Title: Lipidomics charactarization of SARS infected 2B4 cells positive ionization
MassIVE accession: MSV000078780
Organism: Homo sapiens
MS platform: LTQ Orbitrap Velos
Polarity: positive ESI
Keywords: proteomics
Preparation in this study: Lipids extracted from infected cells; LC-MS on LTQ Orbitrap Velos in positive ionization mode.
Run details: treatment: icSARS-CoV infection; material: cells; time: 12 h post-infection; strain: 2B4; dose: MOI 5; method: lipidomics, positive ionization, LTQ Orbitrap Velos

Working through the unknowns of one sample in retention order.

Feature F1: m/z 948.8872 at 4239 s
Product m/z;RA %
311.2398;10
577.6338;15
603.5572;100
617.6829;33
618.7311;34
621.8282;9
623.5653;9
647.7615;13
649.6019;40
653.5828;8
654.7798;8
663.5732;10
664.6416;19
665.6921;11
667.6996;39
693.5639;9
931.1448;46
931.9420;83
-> Best ion formula, uncertain: C60H118NO6+.

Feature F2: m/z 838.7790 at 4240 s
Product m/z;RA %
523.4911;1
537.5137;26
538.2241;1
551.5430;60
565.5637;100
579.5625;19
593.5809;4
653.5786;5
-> Best ion formula, uncertain: C52H104NO6+. This scan alone may not settle the call.

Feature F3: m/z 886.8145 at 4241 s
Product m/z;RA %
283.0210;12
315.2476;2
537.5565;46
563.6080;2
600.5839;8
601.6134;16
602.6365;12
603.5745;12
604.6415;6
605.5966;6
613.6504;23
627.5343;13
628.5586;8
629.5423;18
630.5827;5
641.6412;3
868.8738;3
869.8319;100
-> Best ion formula, uncertain: C57H108NO5+. This scan alone may not settle the call.

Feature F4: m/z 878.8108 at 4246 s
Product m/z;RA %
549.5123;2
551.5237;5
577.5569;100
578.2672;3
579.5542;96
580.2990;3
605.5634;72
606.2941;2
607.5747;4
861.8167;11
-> Best ion formula, uncertain: C55H108NO6+.

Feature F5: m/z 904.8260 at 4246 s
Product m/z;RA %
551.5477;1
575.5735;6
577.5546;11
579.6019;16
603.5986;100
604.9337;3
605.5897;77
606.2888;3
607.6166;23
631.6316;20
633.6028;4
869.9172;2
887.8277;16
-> Best ion formula, uncertain: C57H110NO6+.

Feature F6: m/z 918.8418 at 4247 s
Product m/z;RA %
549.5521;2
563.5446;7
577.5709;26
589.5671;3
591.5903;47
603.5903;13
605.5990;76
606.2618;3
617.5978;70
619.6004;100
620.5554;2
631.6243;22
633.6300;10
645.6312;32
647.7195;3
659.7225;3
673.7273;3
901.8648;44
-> Best ion formula, uncertain: C58H112NO6+.

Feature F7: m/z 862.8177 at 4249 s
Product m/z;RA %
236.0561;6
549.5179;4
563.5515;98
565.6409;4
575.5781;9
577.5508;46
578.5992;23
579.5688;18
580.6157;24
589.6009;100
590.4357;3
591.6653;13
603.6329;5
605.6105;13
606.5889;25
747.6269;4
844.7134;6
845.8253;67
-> Best ion formula, uncertain: C55H108NO5+. This scan alone may not settle the call.

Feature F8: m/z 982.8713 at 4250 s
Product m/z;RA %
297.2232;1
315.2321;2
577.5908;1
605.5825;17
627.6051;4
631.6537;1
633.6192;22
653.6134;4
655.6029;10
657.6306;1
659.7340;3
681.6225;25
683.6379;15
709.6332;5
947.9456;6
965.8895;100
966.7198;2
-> Best ion formula, uncertain: C63H116NO6+. This scan alone may not settle the call. Some main peaks are unassigned, so the spectrum may be mixed.

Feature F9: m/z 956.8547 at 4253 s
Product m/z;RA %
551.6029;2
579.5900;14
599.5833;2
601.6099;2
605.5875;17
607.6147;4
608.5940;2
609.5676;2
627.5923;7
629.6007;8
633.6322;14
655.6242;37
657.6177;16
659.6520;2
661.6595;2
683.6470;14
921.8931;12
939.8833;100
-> Best ion formula, uncertain: C61H114NO6+. This scan alone may not settle the call. Some main peaks are unassigned, so the spectrum may be mixed.

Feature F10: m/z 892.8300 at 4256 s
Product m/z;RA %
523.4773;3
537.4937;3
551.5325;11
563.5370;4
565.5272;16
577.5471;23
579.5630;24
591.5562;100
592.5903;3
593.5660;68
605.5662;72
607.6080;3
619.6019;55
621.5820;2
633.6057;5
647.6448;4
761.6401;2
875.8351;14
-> The ion is C56H110NO6+. This scan alone may not settle the call.

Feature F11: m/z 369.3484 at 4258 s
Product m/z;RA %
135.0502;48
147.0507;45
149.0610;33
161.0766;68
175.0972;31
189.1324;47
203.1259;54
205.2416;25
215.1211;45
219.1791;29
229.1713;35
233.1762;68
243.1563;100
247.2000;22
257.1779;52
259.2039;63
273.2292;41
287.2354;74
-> The ion is C27H45+. This scan alone may not settle the call. Some main peaks are unassigned, so the spectrum may be mixed.

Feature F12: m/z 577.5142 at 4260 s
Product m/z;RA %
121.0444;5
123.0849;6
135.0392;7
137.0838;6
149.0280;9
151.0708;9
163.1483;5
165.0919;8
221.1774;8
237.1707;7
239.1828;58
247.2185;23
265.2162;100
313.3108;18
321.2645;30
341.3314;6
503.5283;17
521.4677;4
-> The ion is C37H69O4+. This scan alone may not settle the call.

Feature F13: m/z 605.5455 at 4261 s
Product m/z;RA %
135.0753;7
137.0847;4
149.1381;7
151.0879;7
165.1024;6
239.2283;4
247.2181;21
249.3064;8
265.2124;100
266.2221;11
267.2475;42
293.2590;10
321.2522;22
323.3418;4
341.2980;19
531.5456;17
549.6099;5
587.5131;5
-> The ion is C39H73O4+. This scan alone may not settle the call.

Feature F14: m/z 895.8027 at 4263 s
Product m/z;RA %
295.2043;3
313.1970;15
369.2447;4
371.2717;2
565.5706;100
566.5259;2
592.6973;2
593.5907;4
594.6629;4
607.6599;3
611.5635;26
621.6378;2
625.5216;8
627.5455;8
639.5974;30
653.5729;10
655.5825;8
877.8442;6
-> Best ion formula, uncertain: C59H107O5+. This scan alone may not settle the call.

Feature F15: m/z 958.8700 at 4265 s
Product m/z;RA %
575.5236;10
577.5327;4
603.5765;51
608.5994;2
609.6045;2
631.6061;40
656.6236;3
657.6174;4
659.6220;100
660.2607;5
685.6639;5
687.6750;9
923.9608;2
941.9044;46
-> The ion is C61H116NO6+. This scan alone may not settle the call.

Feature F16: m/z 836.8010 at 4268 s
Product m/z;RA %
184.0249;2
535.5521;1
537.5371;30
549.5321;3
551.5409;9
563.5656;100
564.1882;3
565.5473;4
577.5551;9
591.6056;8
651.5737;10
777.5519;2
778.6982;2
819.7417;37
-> Best ion formula, uncertain: C53H106NO5+. This scan alone may not settle the call.

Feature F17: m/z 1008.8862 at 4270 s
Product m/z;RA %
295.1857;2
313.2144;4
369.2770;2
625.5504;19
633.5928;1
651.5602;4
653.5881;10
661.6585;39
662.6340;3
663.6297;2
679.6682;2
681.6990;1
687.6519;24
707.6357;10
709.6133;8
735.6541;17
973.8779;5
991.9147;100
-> Best ion formula, uncertain: C65H118NO6+. This scan alone may not settle the call.

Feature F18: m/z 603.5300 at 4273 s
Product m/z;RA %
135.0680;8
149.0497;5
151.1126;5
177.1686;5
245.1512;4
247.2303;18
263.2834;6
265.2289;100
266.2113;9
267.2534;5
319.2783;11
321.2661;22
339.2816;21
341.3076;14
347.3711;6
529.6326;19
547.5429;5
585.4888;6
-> Best ion formula, uncertain: C39H71O4+. Some main peaks are unassigned, so the spectrum may be mixed.

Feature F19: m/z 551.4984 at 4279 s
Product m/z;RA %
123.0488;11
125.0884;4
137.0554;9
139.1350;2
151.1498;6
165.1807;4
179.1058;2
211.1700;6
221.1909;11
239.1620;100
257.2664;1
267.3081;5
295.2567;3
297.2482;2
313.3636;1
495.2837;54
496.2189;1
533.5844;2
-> Best ion formula, uncertain: C35H67O4+. This scan alone may not settle the call. Confidence 0.72.
Peak formulas, by exact mass: m/z 239.1620 C14H23O3+

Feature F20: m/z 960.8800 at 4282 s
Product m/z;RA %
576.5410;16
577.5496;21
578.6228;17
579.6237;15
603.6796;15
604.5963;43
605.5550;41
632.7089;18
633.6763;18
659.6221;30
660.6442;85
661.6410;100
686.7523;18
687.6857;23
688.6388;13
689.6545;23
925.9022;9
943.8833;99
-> Best ion formula, uncertain: C61H116NO6+. What was isolated is the M+2 isotope of that ion.

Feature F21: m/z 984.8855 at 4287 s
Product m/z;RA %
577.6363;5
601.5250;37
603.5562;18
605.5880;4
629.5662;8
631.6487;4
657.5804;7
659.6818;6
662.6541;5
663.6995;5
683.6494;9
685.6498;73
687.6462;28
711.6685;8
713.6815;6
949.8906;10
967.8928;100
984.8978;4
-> The ion is C63H118NO6+. This scan alone may not settle the call.

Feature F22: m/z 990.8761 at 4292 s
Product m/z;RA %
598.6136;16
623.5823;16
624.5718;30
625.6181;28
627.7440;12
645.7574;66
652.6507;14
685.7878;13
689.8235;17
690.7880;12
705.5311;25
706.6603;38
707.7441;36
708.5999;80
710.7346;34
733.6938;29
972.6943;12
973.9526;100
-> Best ion formula, uncertain: C65H116NO5+. This ion alone may not settle the call.

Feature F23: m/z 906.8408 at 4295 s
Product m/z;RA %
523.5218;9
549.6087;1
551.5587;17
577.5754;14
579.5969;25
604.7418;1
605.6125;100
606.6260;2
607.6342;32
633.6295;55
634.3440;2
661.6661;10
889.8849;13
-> The ion is C57H112NO6+. This scan alone may not settle the call.

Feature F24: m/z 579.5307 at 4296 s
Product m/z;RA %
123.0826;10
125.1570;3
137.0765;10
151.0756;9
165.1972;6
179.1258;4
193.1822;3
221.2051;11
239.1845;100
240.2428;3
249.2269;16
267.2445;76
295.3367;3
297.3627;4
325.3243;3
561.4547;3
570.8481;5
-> The ion is C37H71O4+. This scan alone may not settle the call.

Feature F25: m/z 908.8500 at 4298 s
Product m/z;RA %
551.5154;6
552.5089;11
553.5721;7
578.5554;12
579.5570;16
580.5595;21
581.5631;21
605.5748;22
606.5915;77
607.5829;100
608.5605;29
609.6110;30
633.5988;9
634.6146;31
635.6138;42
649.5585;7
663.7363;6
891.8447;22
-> Best ion formula, uncertain: C57H112NO6+. What was isolated is the M+2 isotope of that ion.
